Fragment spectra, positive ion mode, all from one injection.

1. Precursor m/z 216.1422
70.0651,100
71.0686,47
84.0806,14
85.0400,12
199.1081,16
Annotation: Likely H-Pro-Val-OH, CC(C)C(NC(=O)C1CCCN1)C(=O)O or a close isomer (C10H18N2O3, [M+H]+). Likely class: Carboxylic acids and derivatives. The selected precursor is its M+1 isotope peak. Estimated probability 0.73. The spectrum may be mixed. Elutes at 15.7 min. Energy setting: 50.

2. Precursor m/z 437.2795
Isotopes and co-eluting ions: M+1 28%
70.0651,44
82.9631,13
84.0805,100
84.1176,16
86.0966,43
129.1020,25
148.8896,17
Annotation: Candidate ion formulas, none certain: C27H37N2O3+ (score 0.89, explains 70%). The first would be C27H36N2O3 as [M+H]+. Assuming C27H37N2O3+: fragments: 129.1020 C6H13N2O+, 86.0966 C5H12N+, 84.0805 C5H10N+, 70.0651 C4H8N+. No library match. Elutes at 15.7 min. Energy setting: 50.

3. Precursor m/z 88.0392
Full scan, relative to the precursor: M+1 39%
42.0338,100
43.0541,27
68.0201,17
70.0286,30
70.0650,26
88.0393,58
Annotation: Losses from the precursor: H2O to 70.0286, CH2O2 to 42.0338. By mass alone: 70.0286 C3H4NO+, 42.0338 C2H4N+. Formula: undetermined. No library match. Elutes at 16.2 min. Energy setting: 50.

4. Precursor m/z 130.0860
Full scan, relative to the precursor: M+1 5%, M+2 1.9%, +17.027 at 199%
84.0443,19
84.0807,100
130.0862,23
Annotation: [M+H]+ of C6H11NO2; best candidate, uncertain: Pipecolic acid, O=C(O)C1CCCCN1. Likely class: Carboxylic acids and derivatives. Estimated probability 0.70. Elutes at 16.3 min. Energy setting: 50.
Ranked candidates for C6H11NO2 [M+H]+: Pipecolic acid, O=C(O)C1CCCCN1 (0.70); something else (0.30)
Assigned peaks: 84.0443: C4H6NO+ loss of C2H6O; 84.0807: C5H10N+ loss of CH2O2; 130.0862: precursor

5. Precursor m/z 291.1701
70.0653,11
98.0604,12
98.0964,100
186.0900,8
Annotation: Tentatively ethyl piperidinoacetylaminobenzoate, CCOC(=O)c1ccc(NC(=O)CN2CCCCC2)cc1 or a related isomer (C16H22N2O3, [M+H]+). Likely class: Benzene and substituted derivatives. Estimated probability 0.52. Elutes at 16.5 min. Energy setting: 50.
Ranked candidates for C16H22N2O3 [M+H]+: ethyl piperidinoacetylaminobenzoate, CCOC(=O)c1ccc(NC(=O)CN2CCCCC2)cc1 (0.38); CN1CCCCC1C(=O)NC(Cc1ccccc1)C(=O)O (0.05); something else (0.57)
Assigned peaks: 70.0653: C4H8N+; 98.0604: C5H8NO+; 98.0964: C6H12N+

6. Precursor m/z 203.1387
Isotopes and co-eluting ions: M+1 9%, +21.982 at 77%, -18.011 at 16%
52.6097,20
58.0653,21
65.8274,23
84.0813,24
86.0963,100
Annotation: Ion formula C9H19N2O3+; adduct and structure open. Estimated probability 0.98. Elutes at 17.6 min. Energy setting: 50.
Assigned peaks: 58.0653: C3H8N+; 84.0813: C5H10N+; 86.0963: C5H12N+

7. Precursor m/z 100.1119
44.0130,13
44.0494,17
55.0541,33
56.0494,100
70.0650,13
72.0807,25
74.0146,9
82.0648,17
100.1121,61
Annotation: Likely formula C6H13N ([M+H]+, ion C6H14N+). Estimated probability 0.88. The spectrum may be mixed. Elutes at 18.3 min. Energy setting: 50.
Ranked candidates for C6H13N [M+H]+: Cyclohexylamine, NC1CCCCC1 (0.05); 4-Methylpiperidine, CC1CCNCC1 (0.05); Hexamethyleneimine, C1CCCNCC1 (0.04); something else (0.86)
Assigned peaks: 44.0494: C2H6N+ loss of C4H8; 55.0541: C4H7+ loss of C2H7N; 56.0494: C3H6N+ loss of C3H8; 70.0650: C4H8N+ loss of C2H6; 72.0807: C4H10N+ loss of C2H4; 100.1121: precursor

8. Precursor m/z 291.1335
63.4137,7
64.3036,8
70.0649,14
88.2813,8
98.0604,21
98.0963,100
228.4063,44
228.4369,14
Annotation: Likely formula C15H18N2O4 ([M+H]+, ion C15H19N2O4+). Estimated probability 0.88. The spectrum may be mixed. Elutes at 18.7 min. Energy setting: 50.
Assigned peaks: 70.0649: C4H8N+; 98.0604: C5H8NO+; 98.0963: C6H12N+

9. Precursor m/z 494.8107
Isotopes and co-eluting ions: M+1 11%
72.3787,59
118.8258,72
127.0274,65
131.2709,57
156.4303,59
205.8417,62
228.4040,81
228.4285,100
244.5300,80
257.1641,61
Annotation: Reads as inorganic or metal-containing ion. This scan alone may not settle the call. Estimated probability 0.78. Elutes at 19.7 min. Energy setting: 50.

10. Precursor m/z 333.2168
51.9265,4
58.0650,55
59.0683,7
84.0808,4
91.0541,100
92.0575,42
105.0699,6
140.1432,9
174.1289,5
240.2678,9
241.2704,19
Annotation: Ion formula probably C19H29N2O3+. Estimated probability 0.76. The spectrum may be mixed. Elutes at 20.0 min. Energy setting: 50.
Assigned peaks: 58.0650: C3H8N+; 84.0808: C5H10N+; 91.0541: C7H7+; 105.0699: C8H9+; 140.1432: C9H18N+

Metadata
Species: Escherichia coli
Mass spectrometer: Thermo Orbitrap Exploris 240
Strain: clinical isolate
Time: 0 h
Material: culture supernatant
Dose: 4x MIC
Data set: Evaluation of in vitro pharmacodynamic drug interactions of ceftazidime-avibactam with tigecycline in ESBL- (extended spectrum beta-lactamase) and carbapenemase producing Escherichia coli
